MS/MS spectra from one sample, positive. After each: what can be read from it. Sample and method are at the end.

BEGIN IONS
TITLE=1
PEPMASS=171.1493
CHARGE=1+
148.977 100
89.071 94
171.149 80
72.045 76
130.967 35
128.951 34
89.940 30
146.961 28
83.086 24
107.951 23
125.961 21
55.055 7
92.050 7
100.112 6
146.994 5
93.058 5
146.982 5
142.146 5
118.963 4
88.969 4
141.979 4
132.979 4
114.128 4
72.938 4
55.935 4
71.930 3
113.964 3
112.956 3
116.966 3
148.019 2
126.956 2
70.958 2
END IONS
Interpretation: Tentative composition C9H19N2O+. Elutes at 2.4 min.

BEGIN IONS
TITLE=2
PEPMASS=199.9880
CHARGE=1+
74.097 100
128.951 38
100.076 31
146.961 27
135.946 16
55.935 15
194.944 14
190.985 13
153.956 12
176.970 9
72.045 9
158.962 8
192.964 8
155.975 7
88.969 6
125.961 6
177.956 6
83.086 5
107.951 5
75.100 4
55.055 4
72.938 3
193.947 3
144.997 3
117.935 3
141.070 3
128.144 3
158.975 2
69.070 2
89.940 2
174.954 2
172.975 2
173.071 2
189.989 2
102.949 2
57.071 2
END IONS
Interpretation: Likely inorganic or metal-containing ion. (p = 0.80). Elutes at 2.4 min.

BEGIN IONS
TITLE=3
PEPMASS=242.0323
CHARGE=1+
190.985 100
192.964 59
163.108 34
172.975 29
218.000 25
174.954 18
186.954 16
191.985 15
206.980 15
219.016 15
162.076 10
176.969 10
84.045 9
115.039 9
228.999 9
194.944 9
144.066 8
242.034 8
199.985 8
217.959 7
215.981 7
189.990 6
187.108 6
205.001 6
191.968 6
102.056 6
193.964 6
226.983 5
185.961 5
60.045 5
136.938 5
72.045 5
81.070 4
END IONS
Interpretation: Likely inorganic or metal-containing ion. (p = 0.80). Elutes at 2.4 min.

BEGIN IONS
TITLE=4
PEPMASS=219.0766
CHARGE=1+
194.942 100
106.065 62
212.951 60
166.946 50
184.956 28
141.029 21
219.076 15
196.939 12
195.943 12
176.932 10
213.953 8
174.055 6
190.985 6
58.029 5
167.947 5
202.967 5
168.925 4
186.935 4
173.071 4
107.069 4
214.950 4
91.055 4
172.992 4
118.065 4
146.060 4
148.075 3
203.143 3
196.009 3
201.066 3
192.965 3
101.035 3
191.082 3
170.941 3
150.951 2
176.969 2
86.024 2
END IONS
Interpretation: The ion is C11H11N2O3+. This scan alone may not settle the call. Some main peaks are unassigned, so the spectrum may be mixed. Elutes at 2.4 min.

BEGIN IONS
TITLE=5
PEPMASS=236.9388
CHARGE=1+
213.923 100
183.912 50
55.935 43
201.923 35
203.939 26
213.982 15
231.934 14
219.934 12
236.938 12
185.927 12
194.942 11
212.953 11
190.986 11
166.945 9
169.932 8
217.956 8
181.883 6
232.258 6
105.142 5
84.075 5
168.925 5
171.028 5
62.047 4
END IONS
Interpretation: Likely inorganic or metal-containing ion. (p = 0.80). Elutes at 2.5 min.

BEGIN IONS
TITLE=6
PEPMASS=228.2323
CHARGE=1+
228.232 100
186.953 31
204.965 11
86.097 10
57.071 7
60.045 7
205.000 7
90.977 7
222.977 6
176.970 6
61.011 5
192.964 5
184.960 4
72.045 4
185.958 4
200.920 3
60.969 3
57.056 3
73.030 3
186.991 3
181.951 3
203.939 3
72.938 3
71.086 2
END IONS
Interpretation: Tentative composition C14H30NO+. This scan alone may not settle the call. Elutes at 2.5 min.

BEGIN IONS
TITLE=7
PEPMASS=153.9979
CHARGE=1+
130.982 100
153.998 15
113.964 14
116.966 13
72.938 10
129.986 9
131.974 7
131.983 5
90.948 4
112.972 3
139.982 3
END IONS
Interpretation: Likely inorganic or metal-containing ion. (p = 0.80). Elutes at 2.6 min.

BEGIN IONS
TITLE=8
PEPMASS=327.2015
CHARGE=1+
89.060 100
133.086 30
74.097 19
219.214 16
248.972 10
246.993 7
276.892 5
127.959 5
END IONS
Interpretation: Tentatively heptaethylene glycol, OCCOCCOCCOCCOCCOCCOCCO (C14H30O8, [M+H]+). Class: Organooxygen compounds. (p = 0.66). Elutes at 2.6 min.
Peaks: 133.086: C6H13O3+ (C8H18O5 lost); 89.060: C4H9O2+
Ranked candidates for C14H30O8 [M+H]+: heptaethylene glycol, OCCOCCOCCOCCOCCOCCOCCO, p=0.66; not listed, p=0.34

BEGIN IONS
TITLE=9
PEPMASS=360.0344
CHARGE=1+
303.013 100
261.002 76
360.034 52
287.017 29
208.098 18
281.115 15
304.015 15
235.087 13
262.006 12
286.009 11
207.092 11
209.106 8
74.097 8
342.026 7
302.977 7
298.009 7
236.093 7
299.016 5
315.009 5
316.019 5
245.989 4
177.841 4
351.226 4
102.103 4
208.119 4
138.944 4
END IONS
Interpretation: Ion C16H15BrN3O2+, likely [M+H]+ of C16H14BrN3O2; structure open. (p = 0.86). Elutes at 2.7 min.
Peaks: 360.034: C16H15BrN3O2+ precursor; 303.013: C14H12BrN2O+ (C2H3NO lost); 302.977: C13H8BrN2O2+ (C3H7N lost); 261.002: C12H10BrN2+ (C4H5NO2 lost); 235.087: C15H11N2O+ (CH4BrNO lost); 207.092: C14H11N2+ (C2H4BrNO2 lost)

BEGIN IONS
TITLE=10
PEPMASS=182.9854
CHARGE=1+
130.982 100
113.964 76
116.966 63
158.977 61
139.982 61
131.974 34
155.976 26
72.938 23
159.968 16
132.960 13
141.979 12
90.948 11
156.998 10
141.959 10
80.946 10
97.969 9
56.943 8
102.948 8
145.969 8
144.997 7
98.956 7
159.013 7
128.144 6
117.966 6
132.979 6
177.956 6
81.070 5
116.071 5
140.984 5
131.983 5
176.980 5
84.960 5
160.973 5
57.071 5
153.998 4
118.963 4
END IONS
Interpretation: Likely inorganic or metal-containing ion. (p = 0.80). Elutes at 2.7 min.

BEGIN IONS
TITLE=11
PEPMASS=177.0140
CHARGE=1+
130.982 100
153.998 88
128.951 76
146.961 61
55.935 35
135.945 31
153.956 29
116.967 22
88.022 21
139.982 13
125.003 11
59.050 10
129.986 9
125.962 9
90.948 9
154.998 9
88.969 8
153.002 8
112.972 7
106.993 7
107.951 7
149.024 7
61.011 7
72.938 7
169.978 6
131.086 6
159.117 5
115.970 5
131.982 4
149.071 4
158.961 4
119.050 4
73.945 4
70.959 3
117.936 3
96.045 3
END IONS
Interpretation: Likely inorganic or metal-containing ion. (p = 0.80). Elutes at 2.7 min.

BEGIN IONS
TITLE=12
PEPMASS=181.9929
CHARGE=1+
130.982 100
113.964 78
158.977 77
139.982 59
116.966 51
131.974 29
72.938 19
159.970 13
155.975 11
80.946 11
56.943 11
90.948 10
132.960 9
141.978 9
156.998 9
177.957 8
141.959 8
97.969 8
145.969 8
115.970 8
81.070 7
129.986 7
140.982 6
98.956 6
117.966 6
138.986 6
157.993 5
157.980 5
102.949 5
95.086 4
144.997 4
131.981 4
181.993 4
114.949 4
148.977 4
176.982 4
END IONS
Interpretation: Likely inorganic or metal-containing ion. (p = 0.80). Elutes at 2.8 min.

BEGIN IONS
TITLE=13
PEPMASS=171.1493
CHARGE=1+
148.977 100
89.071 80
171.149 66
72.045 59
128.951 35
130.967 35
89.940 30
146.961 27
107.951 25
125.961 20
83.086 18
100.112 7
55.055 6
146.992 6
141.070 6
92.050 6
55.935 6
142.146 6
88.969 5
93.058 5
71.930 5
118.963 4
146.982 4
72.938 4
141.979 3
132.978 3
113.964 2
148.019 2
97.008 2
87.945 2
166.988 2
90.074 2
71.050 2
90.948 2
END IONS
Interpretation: Tentative composition C9H19N2O+. Elutes at 2.8 min.

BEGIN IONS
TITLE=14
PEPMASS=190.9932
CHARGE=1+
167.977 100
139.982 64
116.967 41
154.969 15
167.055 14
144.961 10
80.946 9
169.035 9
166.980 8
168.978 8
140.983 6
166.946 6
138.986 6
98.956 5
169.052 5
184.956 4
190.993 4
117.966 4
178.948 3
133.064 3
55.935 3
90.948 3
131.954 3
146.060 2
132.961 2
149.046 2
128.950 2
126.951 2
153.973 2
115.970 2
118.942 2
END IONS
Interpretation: Likely inorganic or metal-containing ion. (p = 0.80). Elutes at 2.8 min.

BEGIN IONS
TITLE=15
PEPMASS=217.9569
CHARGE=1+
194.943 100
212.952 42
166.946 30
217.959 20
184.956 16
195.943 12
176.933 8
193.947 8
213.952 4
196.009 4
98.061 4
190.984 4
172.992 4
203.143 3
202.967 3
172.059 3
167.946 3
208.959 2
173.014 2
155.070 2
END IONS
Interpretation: Likely inorganic or metal-containing ion. (p = 0.80). Elutes at 2.8 min.

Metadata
MS platform: Q Exactive HF
Preparation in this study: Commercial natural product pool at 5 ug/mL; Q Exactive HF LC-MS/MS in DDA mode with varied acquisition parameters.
Dose: 5 ug/mL
Material: commercial natural products pool
Method: DDA, isolation window setting 3
Project: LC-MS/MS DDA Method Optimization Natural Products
Keywords: Natural compounds, Parameters, DDA
